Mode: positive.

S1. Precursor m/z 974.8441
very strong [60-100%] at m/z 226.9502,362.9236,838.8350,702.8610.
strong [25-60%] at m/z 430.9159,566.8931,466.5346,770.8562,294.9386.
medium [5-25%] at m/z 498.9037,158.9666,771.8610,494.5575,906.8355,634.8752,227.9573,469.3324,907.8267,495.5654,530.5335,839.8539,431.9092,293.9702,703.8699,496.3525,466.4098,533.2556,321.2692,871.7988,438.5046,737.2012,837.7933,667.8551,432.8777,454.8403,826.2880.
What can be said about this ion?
Best ion formula, uncertain: C58H113NNaO8+. Another ion of the same compound would help confirm this. Much of the strong signal is not assigned to this ion. tR 12.1 min.

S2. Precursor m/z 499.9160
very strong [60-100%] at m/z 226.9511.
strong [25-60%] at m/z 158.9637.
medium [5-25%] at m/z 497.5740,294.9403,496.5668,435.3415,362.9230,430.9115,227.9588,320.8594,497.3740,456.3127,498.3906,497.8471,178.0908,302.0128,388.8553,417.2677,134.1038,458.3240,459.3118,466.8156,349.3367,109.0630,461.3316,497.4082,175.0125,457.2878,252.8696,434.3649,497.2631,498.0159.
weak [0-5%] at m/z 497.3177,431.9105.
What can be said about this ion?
Reads as inorganic or metal-containing ion. A better scan would help confirm this. tR 11.2 min.

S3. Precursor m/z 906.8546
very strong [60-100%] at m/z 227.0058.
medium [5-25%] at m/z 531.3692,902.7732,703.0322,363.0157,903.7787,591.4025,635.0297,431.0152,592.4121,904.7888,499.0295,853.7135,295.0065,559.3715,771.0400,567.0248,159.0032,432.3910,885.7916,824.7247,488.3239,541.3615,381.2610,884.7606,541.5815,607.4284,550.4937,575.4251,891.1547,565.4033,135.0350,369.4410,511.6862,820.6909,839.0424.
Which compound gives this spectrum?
Best ion formula, uncertain: C57H112NO6+. A better scan would help confirm this. Much of the strong signal is not assigned to this ion. tR 12.2 min.

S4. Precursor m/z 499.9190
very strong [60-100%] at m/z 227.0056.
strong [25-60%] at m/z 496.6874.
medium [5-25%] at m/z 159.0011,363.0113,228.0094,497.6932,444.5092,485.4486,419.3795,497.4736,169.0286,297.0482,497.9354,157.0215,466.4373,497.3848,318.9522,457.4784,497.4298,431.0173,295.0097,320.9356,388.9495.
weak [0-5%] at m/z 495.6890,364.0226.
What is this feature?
Reads as inorganic or metal-containing ion. A better scan would help confirm this. tR 12.0 min.

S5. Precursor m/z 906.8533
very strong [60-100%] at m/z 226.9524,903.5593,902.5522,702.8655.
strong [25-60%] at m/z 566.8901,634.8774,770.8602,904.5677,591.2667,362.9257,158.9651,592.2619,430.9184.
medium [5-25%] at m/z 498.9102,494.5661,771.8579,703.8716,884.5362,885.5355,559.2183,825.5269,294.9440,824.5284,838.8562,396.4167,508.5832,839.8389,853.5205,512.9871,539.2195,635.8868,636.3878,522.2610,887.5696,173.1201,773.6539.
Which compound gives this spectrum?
Best ion formula, uncertain: C57H112NO6+. A better scan would help confirm this. Much of the strong signal is not assigned to this ion. tR 12.2 min.

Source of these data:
Species: Cyanobacteria
Instrument: maXis
Study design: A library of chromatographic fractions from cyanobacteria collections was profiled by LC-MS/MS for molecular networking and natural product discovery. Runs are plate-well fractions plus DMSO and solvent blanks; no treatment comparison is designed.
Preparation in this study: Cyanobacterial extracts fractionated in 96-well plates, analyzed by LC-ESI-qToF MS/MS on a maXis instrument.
Method: LC-ESI-qToF MS/MS, maXis
Title: Cyanobacteria
